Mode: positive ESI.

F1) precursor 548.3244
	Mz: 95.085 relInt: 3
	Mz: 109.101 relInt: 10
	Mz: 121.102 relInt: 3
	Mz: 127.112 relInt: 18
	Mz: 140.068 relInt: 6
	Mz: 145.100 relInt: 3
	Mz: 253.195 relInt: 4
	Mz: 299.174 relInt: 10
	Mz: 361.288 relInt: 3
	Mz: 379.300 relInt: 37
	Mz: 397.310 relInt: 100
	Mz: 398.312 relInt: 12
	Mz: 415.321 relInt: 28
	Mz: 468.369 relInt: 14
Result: Best ion formula, uncertain: C27H50NO8S+. RT 4.3 min.

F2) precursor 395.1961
	Mz: 107.049 relInt: 52 id: C7H7O+
	Mz: 120.080 relInt: 7 id: C8H10N+
	Mz: 124.076 relInt: 13 id: C7H10NO+
	Mz: 165.018 relInt: 8 id: C8H5O4+
	Mz: 183.028 relInt: 9
	Mz: 212.106 relInt: 10 id: C14H14NO+
	Mz: 226.123 relInt: 8 id: C15H16NO+
	Mz: 243.064 relInt: 4
	Mz: 255.064 relInt: 9 id: C15H11O4+
	Mz: 259.060 relInt: 7
	Mz: 271.120 relInt: 100 id: C16H17NO3+•
	Mz: 272.127 relInt: 70 id: C16H18NO3+
	Mz: 273.131 relInt: 4
	Mz: 395.196 relInt: 48 id: precursor
Result: Best ion formula, uncertain: C23H27N2O4+. RT 4.3 min.

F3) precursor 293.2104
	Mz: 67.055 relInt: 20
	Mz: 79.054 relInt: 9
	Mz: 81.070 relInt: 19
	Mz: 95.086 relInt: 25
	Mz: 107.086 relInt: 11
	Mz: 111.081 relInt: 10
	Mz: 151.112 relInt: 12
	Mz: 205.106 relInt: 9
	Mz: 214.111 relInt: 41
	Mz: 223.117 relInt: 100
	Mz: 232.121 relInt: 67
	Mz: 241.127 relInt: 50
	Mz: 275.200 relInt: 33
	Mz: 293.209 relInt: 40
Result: Ion formula C18H29O3+; adduct and structure open. Much of the strong signal is not assigned to this ion. RT 4.3 min.

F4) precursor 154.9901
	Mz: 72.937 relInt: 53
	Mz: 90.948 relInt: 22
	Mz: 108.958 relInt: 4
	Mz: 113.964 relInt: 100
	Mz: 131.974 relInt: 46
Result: Reads as inorganic or metal-containing ion. RT 4.3 min.

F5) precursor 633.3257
	Mz: 132.042 relInt: 12 id: C6H7NNaO+
	Mz: 202.084 relInt: 41 id: C10H13NNaO2+
	Mz: 204.063 relInt: 22 id: C9H11NNaO3+
	Mz: 205.071 relInt: 5
	Mz: 206.079 relInt: 14 id: C9H13NNaO3+
	Mz: 232.070 relInt: 4
	Mz: 325.151 relInt: 17
	Mz: 327.167 relInt: 7
	Mz: 329.147 relInt: 100
	Mz: 330.149 relInt: 4
	Mz: 331.162 relInt: 32
	Mz: 391.110 relInt: 4
	Mz: 486.490 relInt: 4
	Mz: 502.931 relInt: 4
Result: Ion C33H46N4NaO7+, likely [M+Na]+ of C33H46N4O7; structure open. Another ion of the same compound would help confirm this. RT 4.3 min.

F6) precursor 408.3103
	Mz: 105.070 relInt: 4 id: C8H9+
	Mz: 107.085 relInt: 5 id: C8H11+
	Mz: 145.101 relInt: 5 id: C11H13+
	Mz: 159.117 relInt: 6 id: C12H15+
	Mz: 199.148 relInt: 5 id: C15H19+
	Mz: 213.164 relInt: 9 id: C16H21+
	Mz: 227.179 relInt: 4
	Mz: 241.195 relInt: 5
	Mz: 245.153 relInt: 4
	Mz: 319.242 relInt: 4 id: C24H31+
	Mz: 337.252 relInt: 6 id: C24H33O+
	Mz: 355.263 relInt: 100 id: C24H35O2+
	Mz: 356.266 relInt: 13
	Mz: 373.274 relInt: 27 id: C24H37O3+
Result: [M+NH4]+ of C24H38O4; a weak lead is 7alpha-hydroxy-3-oxo-5beta-cholan-24-oate, CC(CCC(=O)O)C1CCC2C3C(O)CC4CC(=O)CCC4(C)C3CCC12C or something close to it. Likely class: Steroids and steroid derivatives. RT 4.3 min.
Possible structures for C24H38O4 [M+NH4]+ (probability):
  0.30 Apocholic acid, CC(CCC(=O)O)C1CCC2=C3CCC4CC(O)CCC4(C)C3CC(O)C21C
  0.12 7alpha-hydroxy-3-oxo-5beta-cholan-24-oate, CC(CCC(=O)O)C1CCC2C3C(O)CC4CC(=O)CCC4(C)C3CCC12C
  0.58 something else

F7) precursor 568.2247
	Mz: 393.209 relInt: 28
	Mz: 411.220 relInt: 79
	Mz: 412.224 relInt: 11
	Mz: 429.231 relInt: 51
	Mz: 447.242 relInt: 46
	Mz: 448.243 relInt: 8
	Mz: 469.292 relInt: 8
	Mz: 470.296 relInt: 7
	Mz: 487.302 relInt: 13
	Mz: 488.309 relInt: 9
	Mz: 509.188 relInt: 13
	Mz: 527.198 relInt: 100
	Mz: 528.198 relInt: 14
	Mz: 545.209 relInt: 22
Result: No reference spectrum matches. No formula scored well. RT 4.4 min.

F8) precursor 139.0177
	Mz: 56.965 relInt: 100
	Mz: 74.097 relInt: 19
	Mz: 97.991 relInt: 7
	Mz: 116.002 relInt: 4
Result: Reads as inorganic or metal-containing ion. RT 4.4 min.

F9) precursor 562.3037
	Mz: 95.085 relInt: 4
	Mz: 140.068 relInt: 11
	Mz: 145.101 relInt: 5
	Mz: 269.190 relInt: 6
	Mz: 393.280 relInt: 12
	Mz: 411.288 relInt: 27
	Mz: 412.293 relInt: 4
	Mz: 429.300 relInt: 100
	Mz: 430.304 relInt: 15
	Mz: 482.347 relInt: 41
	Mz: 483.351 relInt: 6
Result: Ion formula C27H48NO9S+; adduct and structure open. This scan alone may not settle the call. RT 4.4 min.

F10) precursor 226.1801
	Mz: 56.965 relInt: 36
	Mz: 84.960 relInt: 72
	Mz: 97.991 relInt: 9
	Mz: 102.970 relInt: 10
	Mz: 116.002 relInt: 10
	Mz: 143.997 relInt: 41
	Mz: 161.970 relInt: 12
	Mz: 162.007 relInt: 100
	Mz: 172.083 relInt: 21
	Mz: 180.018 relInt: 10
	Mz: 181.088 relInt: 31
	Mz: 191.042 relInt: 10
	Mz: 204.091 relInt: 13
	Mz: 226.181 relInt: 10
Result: Best ion formula, uncertain: C13H24NO2+. This scan alone may not settle the call. Much of the strong signal is not assigned to this ion. RT 4.4 min.

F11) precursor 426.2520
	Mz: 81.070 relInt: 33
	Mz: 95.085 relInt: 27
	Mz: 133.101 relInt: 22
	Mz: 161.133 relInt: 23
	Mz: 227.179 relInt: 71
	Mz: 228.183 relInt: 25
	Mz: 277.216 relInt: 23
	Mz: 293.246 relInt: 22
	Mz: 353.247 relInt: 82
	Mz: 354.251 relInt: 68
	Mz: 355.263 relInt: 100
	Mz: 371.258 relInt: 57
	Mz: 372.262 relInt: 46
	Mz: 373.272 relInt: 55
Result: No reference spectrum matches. No formula scored well. Fragments with one fitting formula: 161.133 C12H17+, 133.101 C10H13+, 95.085 C7H11+, 81.070 C6H9+. RT 4.4 min.

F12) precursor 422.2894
	Mz: 81.070 relInt: 9 id: C6H9+
	Mz: 107.086 relInt: 9 id: C8H11+
	Mz: 159.117 relInt: 9 id: C12H15+
	Mz: 209.133 relInt: 12 id: C16H17+
	Mz: 243.138 relInt: 13
	Mz: 305.225 relInt: 29 id: C23H29+
	Mz: 315.210 relInt: 9
	Mz: 323.237 relInt: 30 id: C23H31O+
	Mz: 333.222 relInt: 24 id: C24H29O+
	Mz: 351.232 relInt: 100 id: C24H31O2+
	Mz: 352.235 relInt: 11
	Mz: 369.242 relInt: 73 id: C24H33O3+
	Mz: 387.253 relInt: 74 id: C24H35O4+
	Mz: 405.265 relInt: 16
Result: [M+NH4]+ of C24H36O5; a weak lead is 3a-7,12-diketo-cholanic-acid, CC(CCC(=O)O)C1CCC2C3C(=O)CC4CC(O)CCC4(C)C3CC(=O)C12C or something close to it. Likely class: Steroids and steroid derivatives. RT 4.4 min.
Possible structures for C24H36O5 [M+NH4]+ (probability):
  0.30 3a-7,12-diketo-cholanic-acid, CC(CCC(=O)O)C1CCC2C3C(=O)CC4CC(O)CCC4(C)C3CC(=O)C12C
  0.05 3alpha-Hydroxy-1,7-dioxo-5beta-cholan-24-oic Acid, CC(CCC(=O)O)C1CCC2C3C(=O)CC4CC(O)CC(=O)C4(C)C3CCC12C
  0.03 CC(CCC(=O)O)C1CCC2C3CC(=O)C4CC(=O)CCC4(C)C3CC(O)C12C
  0.62 something else

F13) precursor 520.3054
	Mz: 50.964 relInt: 4
	Mz: 81.070 relInt: 6 id: C6H9+
	Mz: 107.086 relInt: 8 id: C8H11+
	Mz: 108.047 relInt: 5 id: C3H10NOS+
	Mz: 130.086 relInt: 6 id: C6H12NO2+
	Mz: 130.119 relInt: 6
	Mz: 147.827 relInt: 5
	Mz: 180.103 relInt: 7
	Mz: 234.250 relInt: 5
	Mz: 313.289 relInt: 6 id: C23H37+
	Mz: 456.308 relInt: 22 id: C26H43NNaO4+
	Mz: 520.308 relInt: 100 id: precursor
Result: Best ion formula, uncertain: C27H47NNaO5S+. RT 4.4 min.

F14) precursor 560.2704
	Mz: 75.026 relInt: 100 id: C3H7S+
	Mz: 92.053 relInt: 26 id: C3H10NS+
	Mz: 140.068 relInt: 12
	Mz: 174.094 relInt: 5 id: C8H16NOS+
	Mz: 209.132 relInt: 12 id: C16H17+
	Mz: 227.144 relInt: 6 id: C16H19O+
	Mz: 235.148 relInt: 6 id: C18H19+
	Mz: 317.227 relInt: 14 id: C24H29+
	Mz: 335.237 relInt: 53 id: C24H31O+
	Mz: 336.243 relInt: 5
	Mz: 353.249 relInt: 5 id: C24H33O2+
	Mz: 426.282 relInt: 21
	Mz: 444.293 relInt: 57
	Mz: 462.302 relInt: 12 id: C27H44NO3S+
Result: Best ion formula, uncertain: C27H46NO7S2+. RT 4.4 min.
Possible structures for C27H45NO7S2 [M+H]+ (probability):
  0.12 CSCCNC(=O)CCC(C)C1CCC2C3C(=O)CC4CC(OS(=O)(=O)O)CCC4(C)C3CC(O)C12C (in silico)
  0.88 something else

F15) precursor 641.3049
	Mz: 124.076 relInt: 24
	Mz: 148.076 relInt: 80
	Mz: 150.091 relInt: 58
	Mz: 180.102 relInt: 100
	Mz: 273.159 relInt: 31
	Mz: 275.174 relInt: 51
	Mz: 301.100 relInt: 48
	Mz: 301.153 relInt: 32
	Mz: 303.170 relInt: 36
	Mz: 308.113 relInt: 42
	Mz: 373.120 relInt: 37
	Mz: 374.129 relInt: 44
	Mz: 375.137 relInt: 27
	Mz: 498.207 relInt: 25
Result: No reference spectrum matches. No formula scored well. Fragments with one fitting formula: 150.091 C9H12NO+, 124.076 C7H10NO+. RT 4.4 min.

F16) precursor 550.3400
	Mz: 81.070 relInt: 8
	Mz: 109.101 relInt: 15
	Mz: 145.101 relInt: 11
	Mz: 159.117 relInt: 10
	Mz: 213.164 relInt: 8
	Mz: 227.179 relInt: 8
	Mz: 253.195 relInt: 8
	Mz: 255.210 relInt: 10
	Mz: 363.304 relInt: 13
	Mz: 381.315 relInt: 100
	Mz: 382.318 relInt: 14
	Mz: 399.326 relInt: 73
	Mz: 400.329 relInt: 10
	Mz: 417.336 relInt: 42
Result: Ion C27H52NO8S+, likely [M+NH4]+ of C27H48O8S; structure open. RT 4.5 min.

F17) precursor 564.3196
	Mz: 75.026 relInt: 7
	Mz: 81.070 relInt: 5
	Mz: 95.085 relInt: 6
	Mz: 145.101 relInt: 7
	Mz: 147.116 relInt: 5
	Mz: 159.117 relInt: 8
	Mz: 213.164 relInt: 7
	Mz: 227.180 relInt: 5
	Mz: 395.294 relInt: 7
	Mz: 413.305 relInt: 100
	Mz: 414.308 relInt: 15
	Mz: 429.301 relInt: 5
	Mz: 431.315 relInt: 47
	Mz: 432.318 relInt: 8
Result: Ion C27H50NO9S+, likely [M+NH4]+ of C27H46O9S; structure open. RT 4.5 min.

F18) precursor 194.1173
	Mz: 58.066 relInt: 15 id: C3H8N+
	Mz: 89.060 relInt: 2
	Mz: 107.049 relInt: 2 id: C7H7O+
	Mz: 111.968 relInt: 3
	Mz: 112.967 relInt: 3
	Mz: 116.968 relInt: 2
	Mz: 135.044 relInt: 50 id: C8H7O2+
	Mz: 136.047 relInt: 2
	Mz: 194.117 relInt: 100 id: precursor
Result: [M]+ of C11H16NO2; best candidate, uncertain: (4-carboxyphenyl)methyl-trimethylazanium, C[N+](C)(C)Cc1ccc(C(=O)O)cc1. RT 4.5 min.
Possible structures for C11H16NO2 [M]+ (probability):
  0.57 (4-carboxyphenyl)methyl-trimethylazanium, C[N+](C)(C)Cc1ccc(C(=O)O)cc1
  0.06 (3-carboxyphenyl)methyl-trimethylazanium, C[N+](C)(C)Cc1cccc(C(=O)O)c1
  0.37 something else

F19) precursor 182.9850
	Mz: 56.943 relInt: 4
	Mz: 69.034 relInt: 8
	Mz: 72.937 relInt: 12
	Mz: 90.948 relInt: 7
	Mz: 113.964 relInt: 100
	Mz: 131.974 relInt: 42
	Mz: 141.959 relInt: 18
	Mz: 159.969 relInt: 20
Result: Reads as inorganic or metal-containing ion. RT 4.5 min.

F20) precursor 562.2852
	Mz: 75.027 relInt: 100 id: C3H7S+
	Mz: 92.053 relInt: 28 id: C3H10NS+
	Mz: 159.117 relInt: 7 id: C12H15+
	Mz: 174.095 relInt: 17 id: C8H16NOS+
	Mz: 199.148 relInt: 7 id: C15H19+
	Mz: 209.132 relInt: 12 id: C16H17+
	Mz: 213.164 relInt: 10 id: C16H21+
	Mz: 227.144 relInt: 9 id: C16H19O+
	Mz: 319.242 relInt: 17 id: C24H31+
	Mz: 337.253 relInt: 33 id: C24H33O+
	Mz: 428.298 relInt: 84
	Mz: 429.300 relInt: 47
	Mz: 446.309 relInt: 20
	Mz: 482.346 relInt: 21 id: C27H48NO6+
Result: Ion C27H48NO7S2+, likely [M+H]+ of C27H47NO7S2; structure open. Likely class: Steroids and steroid derivatives. RT 4.5 min.
Possible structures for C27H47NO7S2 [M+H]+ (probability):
  0.12 CSCCNC(=O)CCC(C)C1CCC2C3C(O)CC4CC(OS(=O)(=O)O)CCC4(C)C3CC(O)C12C (in silico)
  0.04 CSCCNC(=O)CCC(C)C1CCC2C3C(OS(=O)(=O)O)CC4CC(O)CCC4(C)C3CC(O)C12C (in silico)
  0.84 something else

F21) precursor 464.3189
	Mz: 75.026 relInt: 100 id: C3H7S+
	Mz: 81.070 relInt: 9 id: C6H9+
	Mz: 92.053 relInt: 34 id: C3H10NS+
	Mz: 95.086 relInt: 11 id: C7H11+
	Mz: 107.086 relInt: 7 id: C8H11+
	Mz: 147.116 relInt: 8 id: C11H15+
	Mz: 159.117 relInt: 8 id: C12H15+
	Mz: 213.165 relInt: 9
	Mz: 319.242 relInt: 11 id: C24H31+
	Mz: 337.252 relInt: 11 id: C24H33O+
	Mz: 382.912 relInt: 8
	Mz: 428.297 relInt: 58 id: C27H42NOS+
	Mz: 429.297 relInt: 9
	Mz: 447.268 relInt: 10
Result: [M+H-H2O]+ of C27H47NO4S; best candidate, uncertain: CSCCNC(=O)CCC(C)C1CCC2C3C(O)CC4CC(O)CCC4(C)C3CC(O)C12C. This scan alone may not settle the call. RT 4.5 min.
Possible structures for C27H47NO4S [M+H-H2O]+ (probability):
  0.54 CSCCNC(=O)CCC(C)C1CCC2C3C(O)CC4CC(O)CCC4(C)C3CC(O)C12C
  0.08 CSCCNC(=O)CCC(C)C1CCC2C3C(O)C(O)C4CC(O)CCC4(C)C3CCC12C
  0.38 something else

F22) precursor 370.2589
	Mz: 123.117 relInt: 42 id: C9H15+
	Mz: 145.101 relInt: 20 id: C11H13+
	Mz: 157.101 relInt: 26 id: C12H13+
	Mz: 159.117 relInt: 27 id: C12H15+
	Mz: 197.133 relInt: 20 id: C15H17+
	Mz: 201.164 relInt: 32 id: C15H21+
	Mz: 211.148 relInt: 54
	Mz: 253.195 relInt: 50 id: C19H25+
	Mz: 271.205 relInt: 72 id: C19H27O+
	Mz: 289.216 relInt: 29 id: C19H29O2+
	Mz: 299.200 relInt: 28 id: C20H27O2+
	Mz: 317.210 relInt: 100 id: C20H29O3+
	Mz: 335.220 relInt: 20 id: C20H31O4+
	Mz: 353.247 relInt: 70
Result: Ion C20H36NO5+, likely [M+NH4]+ of C20H32O5; structure open. RT 4.5 min.

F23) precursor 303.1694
	Mz: 124.076 relInt: 6 id: C7H10NO+
	Mz: 148.076 relInt: 6 id: C9H10NO+
	Mz: 166.086 relInt: 15 id: C9H12NO2+
	Mz: 180.102 relInt: 5 id: C10H14NO2+
	Mz: 215.118 relInt: 3
	Mz: 228.126 relInt: 3
	Mz: 230.141 relInt: 5
	Mz: 243.149 relInt: 87 id: C15H19N2O+
	Mz: 244.152 relInt: 9
	Mz: 285.159 relInt: 5 id: C17H21N2O2+
	Mz: 303.169 relInt: 100 id: precursor
Result: [M+H]+ of C17H22N2O3; a weak lead is CCC1=C(C)C(=O)NC1=Cc1[nH]c(C)c(CCC(=O)O)c1C or something close to it. Likely class: Tetrapyrroles and derivatives. RT 4.6 min.
Possible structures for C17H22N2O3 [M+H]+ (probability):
  0.29 CCC1=C(C)C(=O)NC1=Cc1[nH]c(C)c(CCC(=O)O)c1C
  0.05 CCC1=C(CC)C(=Cc2[nH]cc(CCC(=O)O)c2C)NC1=O
  0.04 CCC1=C(C)C(=O)NC1=Cc1cc(C)c(CCCC(=O)O)[nH]1
  0.62 something else

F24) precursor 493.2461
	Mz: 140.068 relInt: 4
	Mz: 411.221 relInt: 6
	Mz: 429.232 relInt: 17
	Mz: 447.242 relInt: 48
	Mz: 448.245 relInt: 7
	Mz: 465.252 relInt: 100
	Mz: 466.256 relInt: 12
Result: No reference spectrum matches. No formula scored well. Neutral losses: CO to 465.252, CH2O2 to 447.242, CH2O2 + H2O to 429.232. RT 4.6 min.

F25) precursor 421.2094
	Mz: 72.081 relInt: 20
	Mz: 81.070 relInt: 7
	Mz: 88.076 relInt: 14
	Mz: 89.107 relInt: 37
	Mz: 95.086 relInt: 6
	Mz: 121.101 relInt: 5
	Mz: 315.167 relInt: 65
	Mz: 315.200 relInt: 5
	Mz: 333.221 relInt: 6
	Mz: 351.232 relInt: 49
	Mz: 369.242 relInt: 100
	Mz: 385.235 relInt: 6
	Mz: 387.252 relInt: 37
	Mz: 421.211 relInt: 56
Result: Best ion formula, uncertain: C23H30N2NaO4+. This scan alone may not settle the call. RT 4.6 min.

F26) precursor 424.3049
	Mz: 209.132 relInt: 7 id: C16H17+
	Mz: 227.143 relInt: 10 id: C16H19O+
	Mz: 235.148 relInt: 16
	Mz: 245.153 relInt: 18
	Mz: 253.158 relInt: 17
	Mz: 271.169 relInt: 29
	Mz: 297.184 relInt: 9
	Mz: 317.226 relInt: 19
	Mz: 335.236 relInt: 47 id: C24H31O+
	Mz: 336.240 relInt: 7
	Mz: 353.247 relInt: 100 id: C24H33O2+
	Mz: 354.251 relInt: 16
	Mz: 371.258 relInt: 38 id: C24H35O3+
	Mz: 389.268 relInt: 21 id: C24H37O4+
Result: [M+NH4]+ of C24H38O5; best candidate, uncertain: 7-Ketodeoxycholic acid, CC(CCC(=O)O)C1CCC2C3C(=O)CC4CC(O)CCC4(C)C3CC(O)C12C. Likely class: Steroids and steroid derivatives. RT 4.6 min.
Possible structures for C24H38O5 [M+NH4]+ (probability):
  0.67 7-Ketodeoxycholic acid, CC(CCC(=O)O)C1CCC2C3C(=O)CC4CC(O)CCC4(C)C3CC(O)C12C
  0.33 something else

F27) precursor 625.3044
	Mz: 148.076 relInt: 100 id: C9H10NO+
	Mz: 150.091 relInt: 62 id: C9H12NO+
	Mz: 164.053 relInt: 23 id: C9H10NS+
	Mz: 166.069 relInt: 22 id: C9H12NS+
	Mz: 166.086 relInt: 50 id: C9H12NO2+
	Mz: 208.043 relInt: 18 id: C10H10NO2S+
	Mz: 210.058 relInt: 18 id: C10H12NO2S+
	Mz: 273.159 relInt: 45 id: C16H21N2O2+
	Mz: 275.175 relInt: 49 id: C16H23N2O2+
	Mz: 289.136 relInt: 40 id: C16H21N2OS+
	Mz: 291.172 relInt: 26
	Mz: 293.185 relInt: 21 id: C16H25N2O3+
	Mz: 375.136 relInt: 17 id: C19H23N2O4S+
	Mz: 500.219 relInt: 16 id: C26H34N3O5S+
Result: Ion C33H45N4O6S+, likely [M+H]+ of C33H44N4O6S; structure open. RT 4.6 min.

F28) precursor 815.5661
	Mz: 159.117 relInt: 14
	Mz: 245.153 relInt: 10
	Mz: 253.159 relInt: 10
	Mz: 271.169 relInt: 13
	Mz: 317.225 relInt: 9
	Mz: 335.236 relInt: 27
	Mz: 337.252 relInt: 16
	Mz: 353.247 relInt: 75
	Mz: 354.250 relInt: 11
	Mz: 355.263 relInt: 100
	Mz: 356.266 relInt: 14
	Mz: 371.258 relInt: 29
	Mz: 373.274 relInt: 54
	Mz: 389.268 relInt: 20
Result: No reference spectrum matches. No formula scored well. Fragments with one fitting formula: 159.117 C12H15+. RT 4.6 min.

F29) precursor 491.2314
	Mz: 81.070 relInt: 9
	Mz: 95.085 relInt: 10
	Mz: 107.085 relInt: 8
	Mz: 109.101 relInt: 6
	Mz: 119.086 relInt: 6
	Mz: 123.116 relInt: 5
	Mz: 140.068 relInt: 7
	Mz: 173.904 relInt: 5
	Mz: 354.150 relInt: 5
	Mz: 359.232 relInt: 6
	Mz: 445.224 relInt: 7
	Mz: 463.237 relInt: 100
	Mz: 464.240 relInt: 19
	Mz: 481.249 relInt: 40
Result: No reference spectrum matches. No formula scored well. Neutral losses: CO to 463.237. Fragments with one fitting formula: 123.116 C9H15+, 119.086 C9H11+, 109.101 C8H13+, 107.085 C8H11+, 95.085 C7H11+, 81.070 C6H9+. RT 4.7 min.

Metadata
Organism or sample type: Mus musculus
Instrument: Q Exactive
Preparation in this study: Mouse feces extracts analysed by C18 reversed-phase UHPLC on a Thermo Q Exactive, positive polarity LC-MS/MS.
Sample metadata: material: feces; genotype: Fpr1 knockout; medium: high-fat diet
Project: SEED - Fpr1
